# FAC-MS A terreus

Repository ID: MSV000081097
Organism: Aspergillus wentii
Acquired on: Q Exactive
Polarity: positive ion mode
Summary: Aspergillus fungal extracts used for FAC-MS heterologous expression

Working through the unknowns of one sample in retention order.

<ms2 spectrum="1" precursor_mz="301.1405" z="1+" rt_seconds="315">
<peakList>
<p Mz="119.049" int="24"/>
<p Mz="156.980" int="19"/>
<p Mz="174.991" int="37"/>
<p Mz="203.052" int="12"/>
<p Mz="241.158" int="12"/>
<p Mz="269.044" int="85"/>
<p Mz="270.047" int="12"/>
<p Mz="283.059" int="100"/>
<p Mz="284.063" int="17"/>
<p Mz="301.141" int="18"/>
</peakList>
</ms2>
No annotation.

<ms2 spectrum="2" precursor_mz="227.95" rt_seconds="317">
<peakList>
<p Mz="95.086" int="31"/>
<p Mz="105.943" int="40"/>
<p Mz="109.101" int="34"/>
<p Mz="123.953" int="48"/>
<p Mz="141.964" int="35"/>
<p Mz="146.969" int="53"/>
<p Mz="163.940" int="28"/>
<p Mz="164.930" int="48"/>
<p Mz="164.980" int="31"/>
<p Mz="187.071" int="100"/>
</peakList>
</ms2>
Unassigned.

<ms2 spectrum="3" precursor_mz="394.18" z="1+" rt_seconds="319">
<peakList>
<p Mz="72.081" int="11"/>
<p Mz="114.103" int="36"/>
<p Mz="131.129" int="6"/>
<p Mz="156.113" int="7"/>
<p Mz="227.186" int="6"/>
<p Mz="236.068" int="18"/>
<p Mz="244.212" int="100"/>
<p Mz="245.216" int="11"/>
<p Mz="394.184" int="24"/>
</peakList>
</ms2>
Small ions: 156.113 C7H14N3O+, 131.129 C5H15N4+, 114.103 C5H12N3+.

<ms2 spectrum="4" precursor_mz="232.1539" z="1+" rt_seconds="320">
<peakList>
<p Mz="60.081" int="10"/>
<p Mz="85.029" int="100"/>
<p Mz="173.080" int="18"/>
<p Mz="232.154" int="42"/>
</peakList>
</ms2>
Small ions: 173.080 C8H13O4+, 85.029 C4H5O2+.

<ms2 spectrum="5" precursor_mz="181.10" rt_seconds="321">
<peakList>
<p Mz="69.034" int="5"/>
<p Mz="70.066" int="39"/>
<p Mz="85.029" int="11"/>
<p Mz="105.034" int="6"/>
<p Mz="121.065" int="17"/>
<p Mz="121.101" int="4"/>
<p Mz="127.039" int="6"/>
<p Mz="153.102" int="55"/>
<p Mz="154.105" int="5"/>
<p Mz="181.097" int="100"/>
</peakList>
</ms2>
No confident match or formula.

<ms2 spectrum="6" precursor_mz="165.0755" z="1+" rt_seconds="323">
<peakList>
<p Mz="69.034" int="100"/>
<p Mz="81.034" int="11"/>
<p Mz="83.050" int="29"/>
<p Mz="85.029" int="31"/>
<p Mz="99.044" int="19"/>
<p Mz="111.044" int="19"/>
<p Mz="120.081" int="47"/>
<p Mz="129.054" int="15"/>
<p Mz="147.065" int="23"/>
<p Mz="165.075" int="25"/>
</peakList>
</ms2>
Small ions: 147.065 C6H11O4+, 99.044 C5H7O2+.

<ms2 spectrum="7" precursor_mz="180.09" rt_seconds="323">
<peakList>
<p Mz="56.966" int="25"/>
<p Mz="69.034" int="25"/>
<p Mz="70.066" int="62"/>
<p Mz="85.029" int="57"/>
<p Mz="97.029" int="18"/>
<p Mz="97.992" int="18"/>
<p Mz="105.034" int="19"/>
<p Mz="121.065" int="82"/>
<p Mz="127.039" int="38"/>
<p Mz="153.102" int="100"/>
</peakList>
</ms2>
Small ions: 121.065 C8H9O+.

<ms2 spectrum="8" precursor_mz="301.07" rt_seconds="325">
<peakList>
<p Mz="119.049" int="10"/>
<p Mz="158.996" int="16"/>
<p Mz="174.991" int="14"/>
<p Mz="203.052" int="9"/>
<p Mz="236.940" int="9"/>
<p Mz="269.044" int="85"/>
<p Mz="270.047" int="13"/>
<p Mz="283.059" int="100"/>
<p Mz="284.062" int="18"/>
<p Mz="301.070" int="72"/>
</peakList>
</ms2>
No annotation.

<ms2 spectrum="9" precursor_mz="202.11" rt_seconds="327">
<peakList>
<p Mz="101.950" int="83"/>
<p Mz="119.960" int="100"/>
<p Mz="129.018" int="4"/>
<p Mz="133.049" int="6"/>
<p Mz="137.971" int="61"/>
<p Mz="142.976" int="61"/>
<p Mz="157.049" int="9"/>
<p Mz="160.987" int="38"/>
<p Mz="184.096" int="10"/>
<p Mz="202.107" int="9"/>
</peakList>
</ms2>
Unknown.

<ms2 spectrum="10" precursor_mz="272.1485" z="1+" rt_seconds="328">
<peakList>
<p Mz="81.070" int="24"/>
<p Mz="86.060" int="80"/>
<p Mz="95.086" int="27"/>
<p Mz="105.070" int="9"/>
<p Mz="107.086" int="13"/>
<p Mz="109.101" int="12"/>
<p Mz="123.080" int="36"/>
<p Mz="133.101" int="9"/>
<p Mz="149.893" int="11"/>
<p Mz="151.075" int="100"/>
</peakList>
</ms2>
Small ions: 133.101 C10H13+, 123.080 C8H11O+, 109.101 C8H13+, 107.086 C8H11+, 105.070 C8H9+, 95.086 C7H11+.

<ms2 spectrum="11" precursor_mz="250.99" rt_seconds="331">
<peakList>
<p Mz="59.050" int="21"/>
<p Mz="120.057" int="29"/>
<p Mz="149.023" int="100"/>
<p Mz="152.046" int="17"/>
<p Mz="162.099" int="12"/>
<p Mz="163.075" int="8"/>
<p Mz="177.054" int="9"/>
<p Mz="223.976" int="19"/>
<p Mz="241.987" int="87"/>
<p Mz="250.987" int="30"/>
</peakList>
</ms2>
Unknown.

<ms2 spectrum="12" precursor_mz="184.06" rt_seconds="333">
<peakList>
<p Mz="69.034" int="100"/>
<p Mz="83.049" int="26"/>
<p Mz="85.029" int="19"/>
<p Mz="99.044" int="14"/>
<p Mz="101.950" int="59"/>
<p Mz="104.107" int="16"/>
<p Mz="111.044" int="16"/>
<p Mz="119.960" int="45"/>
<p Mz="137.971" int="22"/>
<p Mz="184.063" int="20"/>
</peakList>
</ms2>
Small ions: 111.044 C6H7O2+, 99.044 C5H7O2+, 85.029 C4H5O2+, 83.049 C5H7O+.

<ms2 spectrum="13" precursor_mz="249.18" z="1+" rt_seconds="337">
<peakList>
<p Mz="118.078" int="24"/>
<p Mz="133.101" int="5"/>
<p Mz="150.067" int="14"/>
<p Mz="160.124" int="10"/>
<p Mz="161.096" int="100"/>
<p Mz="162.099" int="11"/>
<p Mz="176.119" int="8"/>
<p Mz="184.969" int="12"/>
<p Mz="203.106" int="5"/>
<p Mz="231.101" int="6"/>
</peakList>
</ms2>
Not annotated.

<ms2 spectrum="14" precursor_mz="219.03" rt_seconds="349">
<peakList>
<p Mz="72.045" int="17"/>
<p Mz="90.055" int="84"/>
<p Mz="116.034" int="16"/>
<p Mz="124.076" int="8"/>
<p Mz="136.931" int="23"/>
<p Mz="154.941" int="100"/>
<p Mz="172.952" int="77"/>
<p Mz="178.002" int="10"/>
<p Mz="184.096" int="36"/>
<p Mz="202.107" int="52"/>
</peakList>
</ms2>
Small ions: 90.055 C3H8NO2+.

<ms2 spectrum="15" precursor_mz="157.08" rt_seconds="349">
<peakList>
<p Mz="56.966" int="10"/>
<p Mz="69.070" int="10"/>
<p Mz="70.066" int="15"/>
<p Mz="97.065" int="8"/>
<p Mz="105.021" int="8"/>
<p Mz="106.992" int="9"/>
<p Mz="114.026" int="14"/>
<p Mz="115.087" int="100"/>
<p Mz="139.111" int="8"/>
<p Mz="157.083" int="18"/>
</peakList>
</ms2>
Unknown.

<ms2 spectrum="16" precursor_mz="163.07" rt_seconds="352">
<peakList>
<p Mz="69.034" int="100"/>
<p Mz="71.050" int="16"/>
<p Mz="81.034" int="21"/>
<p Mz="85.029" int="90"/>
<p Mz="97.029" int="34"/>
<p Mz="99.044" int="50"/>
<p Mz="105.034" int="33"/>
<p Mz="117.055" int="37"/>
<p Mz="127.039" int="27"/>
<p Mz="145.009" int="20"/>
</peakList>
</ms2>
Small ions: 117.055 C5H9O3+, 85.029 C4H5O2+.

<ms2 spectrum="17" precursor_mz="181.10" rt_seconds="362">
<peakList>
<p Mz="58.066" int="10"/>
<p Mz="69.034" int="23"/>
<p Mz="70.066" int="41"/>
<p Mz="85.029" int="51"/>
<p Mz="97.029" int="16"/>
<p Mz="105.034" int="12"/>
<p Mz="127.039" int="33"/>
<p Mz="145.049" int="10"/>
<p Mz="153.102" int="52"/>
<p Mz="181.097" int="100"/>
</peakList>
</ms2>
Unknown.

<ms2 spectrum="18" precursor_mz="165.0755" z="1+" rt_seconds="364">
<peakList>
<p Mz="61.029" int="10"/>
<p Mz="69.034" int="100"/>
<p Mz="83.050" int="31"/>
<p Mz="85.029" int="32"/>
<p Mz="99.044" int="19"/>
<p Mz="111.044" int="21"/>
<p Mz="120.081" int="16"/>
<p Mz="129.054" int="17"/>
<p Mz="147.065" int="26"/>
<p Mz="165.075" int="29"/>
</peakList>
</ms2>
Small ions: 147.065 C6H11O4+, 99.044 C5H7O2+.

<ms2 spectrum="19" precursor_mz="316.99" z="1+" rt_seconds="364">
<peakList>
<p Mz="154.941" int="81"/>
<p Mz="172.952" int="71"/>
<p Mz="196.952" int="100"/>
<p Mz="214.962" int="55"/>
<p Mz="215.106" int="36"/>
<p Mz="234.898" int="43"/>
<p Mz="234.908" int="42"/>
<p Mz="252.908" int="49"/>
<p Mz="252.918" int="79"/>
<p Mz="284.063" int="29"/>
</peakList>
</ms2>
Not annotated.

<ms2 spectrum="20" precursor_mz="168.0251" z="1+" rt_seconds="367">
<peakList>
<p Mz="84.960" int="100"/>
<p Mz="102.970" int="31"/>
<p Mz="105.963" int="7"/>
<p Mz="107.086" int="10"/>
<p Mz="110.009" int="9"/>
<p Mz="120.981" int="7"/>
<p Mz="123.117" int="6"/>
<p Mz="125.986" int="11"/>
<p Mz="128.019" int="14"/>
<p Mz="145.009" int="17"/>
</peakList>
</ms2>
Unassigned.

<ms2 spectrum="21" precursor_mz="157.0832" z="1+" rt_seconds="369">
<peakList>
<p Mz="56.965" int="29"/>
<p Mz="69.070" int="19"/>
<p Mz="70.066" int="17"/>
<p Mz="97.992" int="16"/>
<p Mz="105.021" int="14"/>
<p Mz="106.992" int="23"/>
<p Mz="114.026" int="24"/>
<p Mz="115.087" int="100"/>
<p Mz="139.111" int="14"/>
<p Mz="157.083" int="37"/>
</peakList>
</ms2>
Small ions: 115.087 C5H11N2O+.

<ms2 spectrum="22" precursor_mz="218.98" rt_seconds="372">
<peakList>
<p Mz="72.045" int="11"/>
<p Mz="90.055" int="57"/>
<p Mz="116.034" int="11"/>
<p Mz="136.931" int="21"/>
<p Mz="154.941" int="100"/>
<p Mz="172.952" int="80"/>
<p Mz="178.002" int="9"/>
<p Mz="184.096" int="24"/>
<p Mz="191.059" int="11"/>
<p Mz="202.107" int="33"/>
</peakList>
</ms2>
Unknown.

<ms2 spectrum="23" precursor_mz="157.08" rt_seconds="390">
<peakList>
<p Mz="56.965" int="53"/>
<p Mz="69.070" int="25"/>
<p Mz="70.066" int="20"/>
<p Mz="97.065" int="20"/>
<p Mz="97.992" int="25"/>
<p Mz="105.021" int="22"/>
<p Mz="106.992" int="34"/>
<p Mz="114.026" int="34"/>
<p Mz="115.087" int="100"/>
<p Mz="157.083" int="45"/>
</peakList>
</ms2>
No confident match or formula.

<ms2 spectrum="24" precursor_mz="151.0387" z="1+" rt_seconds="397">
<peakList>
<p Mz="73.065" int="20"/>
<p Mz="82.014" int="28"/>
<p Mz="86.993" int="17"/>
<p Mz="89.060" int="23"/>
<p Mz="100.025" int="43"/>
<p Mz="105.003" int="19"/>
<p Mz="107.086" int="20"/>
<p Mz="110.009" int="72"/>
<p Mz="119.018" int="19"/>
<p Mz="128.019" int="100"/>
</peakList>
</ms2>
Small ions: 89.060 C4H9O2+.

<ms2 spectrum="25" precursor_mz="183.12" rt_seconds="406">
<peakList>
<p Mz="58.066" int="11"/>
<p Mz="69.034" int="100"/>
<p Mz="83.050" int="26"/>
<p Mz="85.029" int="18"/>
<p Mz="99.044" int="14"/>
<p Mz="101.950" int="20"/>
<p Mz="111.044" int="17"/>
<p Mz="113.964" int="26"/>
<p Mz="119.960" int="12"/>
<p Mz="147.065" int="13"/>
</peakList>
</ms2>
No annotation.

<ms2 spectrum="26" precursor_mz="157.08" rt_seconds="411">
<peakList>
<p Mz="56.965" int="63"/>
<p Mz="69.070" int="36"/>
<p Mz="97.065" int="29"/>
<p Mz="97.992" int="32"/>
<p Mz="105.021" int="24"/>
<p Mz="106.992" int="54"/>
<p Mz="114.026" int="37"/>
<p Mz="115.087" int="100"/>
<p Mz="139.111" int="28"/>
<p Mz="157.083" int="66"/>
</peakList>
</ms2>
Not annotated.

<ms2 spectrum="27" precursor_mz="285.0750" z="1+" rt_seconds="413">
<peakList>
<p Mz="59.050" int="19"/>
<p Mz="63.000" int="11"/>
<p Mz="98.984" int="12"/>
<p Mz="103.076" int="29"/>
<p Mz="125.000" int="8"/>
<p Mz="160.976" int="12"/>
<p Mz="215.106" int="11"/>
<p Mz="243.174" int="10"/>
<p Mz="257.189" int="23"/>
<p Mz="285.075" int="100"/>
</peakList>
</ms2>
Small ions: 103.076 C5H11O2+.

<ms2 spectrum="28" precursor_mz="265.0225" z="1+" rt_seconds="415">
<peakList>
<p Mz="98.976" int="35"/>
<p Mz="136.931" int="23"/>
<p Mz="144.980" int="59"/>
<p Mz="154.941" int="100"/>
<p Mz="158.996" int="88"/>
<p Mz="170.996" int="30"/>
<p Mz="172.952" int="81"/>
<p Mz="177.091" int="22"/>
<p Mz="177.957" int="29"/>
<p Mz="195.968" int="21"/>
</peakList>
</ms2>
No confident match or formula.

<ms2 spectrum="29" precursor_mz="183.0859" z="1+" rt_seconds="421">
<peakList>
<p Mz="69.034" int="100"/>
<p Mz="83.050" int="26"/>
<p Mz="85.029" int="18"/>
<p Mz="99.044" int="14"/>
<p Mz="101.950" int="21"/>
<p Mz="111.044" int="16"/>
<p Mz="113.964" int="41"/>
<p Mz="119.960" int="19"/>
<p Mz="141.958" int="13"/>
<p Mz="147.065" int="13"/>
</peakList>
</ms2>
Unknown.

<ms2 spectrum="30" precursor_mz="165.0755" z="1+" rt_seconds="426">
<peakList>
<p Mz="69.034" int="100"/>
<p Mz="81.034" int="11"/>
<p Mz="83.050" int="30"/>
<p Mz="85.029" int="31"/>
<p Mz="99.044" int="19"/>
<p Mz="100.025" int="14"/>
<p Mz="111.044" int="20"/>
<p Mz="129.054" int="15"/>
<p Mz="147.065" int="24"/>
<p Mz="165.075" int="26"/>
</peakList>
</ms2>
Small ions: 147.065 C6H11O4+, 99.044 C5H7O2+.

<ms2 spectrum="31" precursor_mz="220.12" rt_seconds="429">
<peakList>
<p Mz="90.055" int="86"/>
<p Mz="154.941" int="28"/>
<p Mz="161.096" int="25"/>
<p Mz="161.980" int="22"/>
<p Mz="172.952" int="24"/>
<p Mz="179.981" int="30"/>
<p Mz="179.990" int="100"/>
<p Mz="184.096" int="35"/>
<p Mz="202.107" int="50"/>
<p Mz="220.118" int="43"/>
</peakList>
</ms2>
Small ions: 161.096 C11H13O+, 90.055 C3H8NO2+.

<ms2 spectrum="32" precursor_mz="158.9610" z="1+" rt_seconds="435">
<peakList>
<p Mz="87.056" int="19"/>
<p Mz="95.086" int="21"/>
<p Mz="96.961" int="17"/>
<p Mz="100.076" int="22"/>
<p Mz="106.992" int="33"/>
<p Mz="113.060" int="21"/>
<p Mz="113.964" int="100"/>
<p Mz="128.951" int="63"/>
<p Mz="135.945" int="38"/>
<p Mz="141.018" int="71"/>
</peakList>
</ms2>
Unassigned.

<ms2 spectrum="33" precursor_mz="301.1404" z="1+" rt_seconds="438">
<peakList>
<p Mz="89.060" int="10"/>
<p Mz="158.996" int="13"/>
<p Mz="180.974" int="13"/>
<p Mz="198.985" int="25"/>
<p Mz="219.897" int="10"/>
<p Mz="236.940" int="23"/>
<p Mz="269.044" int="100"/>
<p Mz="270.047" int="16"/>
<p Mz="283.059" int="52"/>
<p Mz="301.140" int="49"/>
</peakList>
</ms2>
Small ions: 89.060 C4H9O2+.

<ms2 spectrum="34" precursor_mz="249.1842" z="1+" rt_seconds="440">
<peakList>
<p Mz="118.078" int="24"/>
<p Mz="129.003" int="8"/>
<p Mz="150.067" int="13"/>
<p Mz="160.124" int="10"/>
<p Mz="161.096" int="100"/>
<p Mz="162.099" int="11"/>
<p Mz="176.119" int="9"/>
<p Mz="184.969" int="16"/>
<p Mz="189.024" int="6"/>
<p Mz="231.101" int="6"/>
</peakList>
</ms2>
Small ions: 161.096 C11H13O+.
